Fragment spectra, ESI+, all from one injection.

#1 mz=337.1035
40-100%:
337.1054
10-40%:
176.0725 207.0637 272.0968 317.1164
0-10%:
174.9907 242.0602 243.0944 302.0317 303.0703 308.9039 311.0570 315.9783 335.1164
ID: Best ion formula, uncertain: C18H18NaO5+. A better scan would help confirm this. Eluted at 104 s.

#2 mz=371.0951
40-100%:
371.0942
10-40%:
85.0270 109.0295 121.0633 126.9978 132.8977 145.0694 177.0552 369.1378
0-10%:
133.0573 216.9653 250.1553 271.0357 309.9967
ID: Best ion formula, uncertain: C14H20NaO10+. Eluted at 105 s.

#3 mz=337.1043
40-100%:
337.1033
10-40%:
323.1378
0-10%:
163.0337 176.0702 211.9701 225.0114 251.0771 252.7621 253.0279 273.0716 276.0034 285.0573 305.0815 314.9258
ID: Best ion formula, uncertain: C18H18NaO5+. A better scan would help confirm this. Eluted at 106 s.

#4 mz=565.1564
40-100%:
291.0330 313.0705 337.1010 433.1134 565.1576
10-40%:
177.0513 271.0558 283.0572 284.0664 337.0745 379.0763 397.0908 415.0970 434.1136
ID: Mass differences fit C5H8O4 to 433.1134. [M+H]+ of C26H28O14; a weak lead is O=c1cc(-c2ccc(O)cc2)oc2c(C3OC(CO)C(O)C(O)C3OC3OC(CO)C(O)C3O)c(O)cc(O)c12 or something close to it. Eluted at 107 s.
Candidates for C26H28O14 [M+H]+, with the chance of each: Isovitexin 2''-O-arabinoside, O=c1cc(-c2ccc(O)cc2)oc2cc(O)c(C3OC(CO)C(O)C(O)C3OC3OCC(O)C(O)C3O)c(O)c12 10% | O=c1cc(-c2ccc(O)cc2)oc2c(C3OC(CO)C(O)C(O)C3OC3OCC(O)C(O)C3O)c(O)cc(O)c12 6% | O=c1cc(-c2ccc(O)cc2)oc2c(C3OC(CO)C(O)C(O)C3OC3OC(CO)C(O)C3O)c(O)cc(O)c12 4% | something else 80%

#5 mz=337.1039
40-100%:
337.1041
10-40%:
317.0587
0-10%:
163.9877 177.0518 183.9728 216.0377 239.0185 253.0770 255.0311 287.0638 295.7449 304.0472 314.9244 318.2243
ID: Best ion formula, uncertain: C18H18NaO5+. A better scan would help confirm this. Eluted at 108 s.

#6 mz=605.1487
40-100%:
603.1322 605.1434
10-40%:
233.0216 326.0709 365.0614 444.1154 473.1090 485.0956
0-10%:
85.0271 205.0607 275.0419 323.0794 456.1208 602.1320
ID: Mass differences fit C5H8O4 to 473.1090. Best ion formula, uncertain: C26H30NaO15+. A better scan would help confirm this. Eluted at 108 s.

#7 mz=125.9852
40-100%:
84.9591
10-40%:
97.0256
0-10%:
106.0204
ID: Reads as calcium adduct ion (CaC3H4NO2+). A better scan would help confirm this. Eluted at 108 s.

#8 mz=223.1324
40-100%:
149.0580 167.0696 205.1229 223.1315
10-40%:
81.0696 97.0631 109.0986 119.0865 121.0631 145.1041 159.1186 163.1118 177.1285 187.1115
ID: Mass differences fit H2O to 205.1229, 2 H2O to 187.1115, C4H8 to 167.0696, C2H4O2 to 163.1118. Ion formula C13H19O3+; adduct and structure open. A better scan would help confirm this. Eluted at 110 s.

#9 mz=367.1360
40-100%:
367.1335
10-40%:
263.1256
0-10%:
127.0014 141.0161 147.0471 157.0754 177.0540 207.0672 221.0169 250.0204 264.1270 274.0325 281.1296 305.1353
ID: Best ion formula, uncertain: C16H24NaO8+. A better scan would help confirm this. Eluted at 110 s.

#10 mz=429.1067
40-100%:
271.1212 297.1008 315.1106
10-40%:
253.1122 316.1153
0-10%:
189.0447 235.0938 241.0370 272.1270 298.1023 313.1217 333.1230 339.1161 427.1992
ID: Tentative formulas, best first: C16H21N4O8S+ (93% of fragment height). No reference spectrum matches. Eluted at 111 s.

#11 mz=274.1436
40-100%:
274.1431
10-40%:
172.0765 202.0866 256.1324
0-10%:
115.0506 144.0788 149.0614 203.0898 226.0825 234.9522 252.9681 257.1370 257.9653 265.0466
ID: Mass differences fit H2O to 256.1324. Likely formula C16H19NO3 ([M+H]+, ion C16H20NO3+). Eluted at 112 s.
Candidates, with the chance of each: COc1c(CC2OC2(C)C)c(=O)n(C)c2ccccc12 as [M+H]+ 14% | Edulinine, COc1c(CC(O)C(C)(C)O)c(=O)n(C)c2ccccc12 as [M+H-H2O]+ 11% | Orijanone, COc1c(CC(=O)C(C)C)c(=O)n(C)c2ccccc12 as [M+H]+ 11% | COc1c2c(nc3c(C)cccc13)OC(C(C)(C)O)C2 as [M+H]+ (in silico) 6% | something else 58%

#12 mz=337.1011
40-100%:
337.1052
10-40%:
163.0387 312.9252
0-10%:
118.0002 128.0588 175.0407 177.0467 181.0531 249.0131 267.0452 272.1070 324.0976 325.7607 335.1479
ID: Best ion formula, uncertain: C18H18NaO5+. A better scan would help confirm this. Eluted at 115 s.

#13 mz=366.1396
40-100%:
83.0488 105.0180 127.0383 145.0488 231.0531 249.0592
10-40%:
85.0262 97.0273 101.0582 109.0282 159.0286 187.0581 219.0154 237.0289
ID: Best ion formula, uncertain: C14H24NO10+. Eluted at 116 s.

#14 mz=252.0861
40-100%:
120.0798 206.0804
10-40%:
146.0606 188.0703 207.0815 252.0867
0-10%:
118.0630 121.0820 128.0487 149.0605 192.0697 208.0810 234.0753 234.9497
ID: Mass differences fit CH2O2 to 206.0804, CH2O2 + H2O to 188.0703. Likely n-carboxyacetyl-d-phenylalanine, O=C(O)CC(=O)NC(Cc1ccccc1)C(=O)O (C12H13NO5, [M+H]+). Eluted at 118 s.
Candidates for C12H13NO5 [M+H]+, with the chance of each: n-carboxyacetyl-d-phenylalanine, O=C(O)CC(=O)NC(Cc1ccccc1)C(=O)O 73% | something else 27%

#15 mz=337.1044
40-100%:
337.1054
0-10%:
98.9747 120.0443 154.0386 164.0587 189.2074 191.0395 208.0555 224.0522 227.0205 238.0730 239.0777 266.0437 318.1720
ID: Best ion formula, uncertain: C18H18NaO5+. A better scan would help confirm this. Eluted at 118 s.

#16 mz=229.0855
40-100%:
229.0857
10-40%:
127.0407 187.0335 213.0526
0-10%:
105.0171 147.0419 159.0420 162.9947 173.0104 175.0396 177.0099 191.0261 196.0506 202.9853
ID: Best ion formula, uncertain: C14H13O3+. Eluted at 120 s.

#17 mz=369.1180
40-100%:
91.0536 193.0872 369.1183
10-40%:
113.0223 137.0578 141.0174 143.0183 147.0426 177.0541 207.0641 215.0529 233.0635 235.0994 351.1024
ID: Mass differences fit C6H10O5 to 207.0641, C6H8O6 to 193.0872. Best ion formula, uncertain: C17H21O9+. Eluted at 122 s.

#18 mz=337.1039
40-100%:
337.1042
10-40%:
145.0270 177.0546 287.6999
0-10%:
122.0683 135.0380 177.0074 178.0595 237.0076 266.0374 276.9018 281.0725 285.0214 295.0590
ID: Best ion formula, uncertain: C18H18NaO5+. Eluted at 124 s.

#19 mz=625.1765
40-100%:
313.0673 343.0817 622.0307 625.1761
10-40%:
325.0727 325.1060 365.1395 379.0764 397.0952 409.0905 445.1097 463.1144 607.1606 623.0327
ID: Mass differences fit C6H12O6 to 445.1097. Ion formula C28H33O16+; adduct and structure open. Eluted at 127 s.

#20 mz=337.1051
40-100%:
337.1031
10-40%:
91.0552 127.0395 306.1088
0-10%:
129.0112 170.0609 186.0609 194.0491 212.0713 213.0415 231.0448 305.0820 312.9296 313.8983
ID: By mass alone: 91.0552 C7H7+. Possible markers: 91.0552 (benzyl or tropylium). No confident formula. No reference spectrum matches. Eluted at 129 s.

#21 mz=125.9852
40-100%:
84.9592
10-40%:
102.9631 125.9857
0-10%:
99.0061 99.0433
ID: Reads as inorganic or metal-containing ion. A better scan would help confirm this. Eluted at 129 s.

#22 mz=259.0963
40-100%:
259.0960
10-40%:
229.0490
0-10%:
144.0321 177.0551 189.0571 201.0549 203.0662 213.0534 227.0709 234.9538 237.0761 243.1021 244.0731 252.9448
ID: Mass differences fit CH4O to 227.0709, C2H6O to 213.0534. Likely formula C15H14O4 ([M+H]+, ion C15H15O4+). Eluted at 130 s.
Candidates for C15H14O4 [M+H]+, with the chance of each: Xanthoxyletin, COc1c2c(cc3oc(=O)ccc13)OC(C)(C)C=C2 24% | Alloxanthoxyletin, COc1cc2oc(=O)ccc2c2c1C=CC(C)(C)O2 9% | 4-methoxy-8,8-dimethylpyrano[2,3-f]chromen-2-one, COc1cc(=O)oc2c3c(ccc12)OC(C)(C)C=C3 7% | 3-methoxy-8,8-dimethylpyrano[2,3-f]chromen-2-one, COc1cc2ccc3c(c2oc1=O)C=CC(C)(C)O3 5% | something else 55%

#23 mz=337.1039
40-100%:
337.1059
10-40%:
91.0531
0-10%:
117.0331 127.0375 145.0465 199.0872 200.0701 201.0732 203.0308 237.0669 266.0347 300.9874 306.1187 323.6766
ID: Best ion formula, uncertain: C18H18NaO5+. Eluted at 130 s.

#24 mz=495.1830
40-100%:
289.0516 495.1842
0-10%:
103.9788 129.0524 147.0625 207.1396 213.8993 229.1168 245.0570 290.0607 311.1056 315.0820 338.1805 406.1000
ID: Best ion formula, uncertain: C22H32NaO11+. A better scan would help confirm this. Eluted at 131 s.

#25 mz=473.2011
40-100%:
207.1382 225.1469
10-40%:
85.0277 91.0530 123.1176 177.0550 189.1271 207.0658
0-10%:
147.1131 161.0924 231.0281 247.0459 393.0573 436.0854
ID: Best ion formula, uncertain: C22H33O11+. Eluted at 131 s.

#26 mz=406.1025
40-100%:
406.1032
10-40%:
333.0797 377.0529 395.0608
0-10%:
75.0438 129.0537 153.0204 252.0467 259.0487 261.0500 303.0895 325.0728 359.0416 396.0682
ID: By mass alone: 75.0438 C3H7O2+. No confident formula. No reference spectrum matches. Eluted at 131 s.

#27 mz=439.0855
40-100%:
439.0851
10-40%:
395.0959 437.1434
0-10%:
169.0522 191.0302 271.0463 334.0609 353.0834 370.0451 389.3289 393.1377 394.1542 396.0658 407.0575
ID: Mass differences fit CH4O to 407.0575, CO2 to 395.0959, C3H2O3 to 353.0834. Ion formula C17H20NaO12+; adduct and structure open. A better scan would help confirm this. Eluted at 141 s.

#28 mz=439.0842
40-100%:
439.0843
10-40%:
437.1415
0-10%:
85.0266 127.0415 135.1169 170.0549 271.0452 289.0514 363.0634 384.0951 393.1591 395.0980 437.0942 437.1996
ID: Best ion formula, uncertain: C17H20NaO12+. Eluted at 142 s.

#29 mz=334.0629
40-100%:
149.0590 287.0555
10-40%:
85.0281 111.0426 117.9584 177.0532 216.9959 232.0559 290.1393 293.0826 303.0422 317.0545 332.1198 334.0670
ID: By mass alone: 85.0281 C4H5O2+. No confident formula. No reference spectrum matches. Eluted at 142 s.

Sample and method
Species: Citrus sinensis
Acquired on: maXis 4G
Preparation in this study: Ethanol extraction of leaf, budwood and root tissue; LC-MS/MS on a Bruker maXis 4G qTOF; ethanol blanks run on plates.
Extract: ethanol
Strain: Hamlin scion
Material: Leaf
Title: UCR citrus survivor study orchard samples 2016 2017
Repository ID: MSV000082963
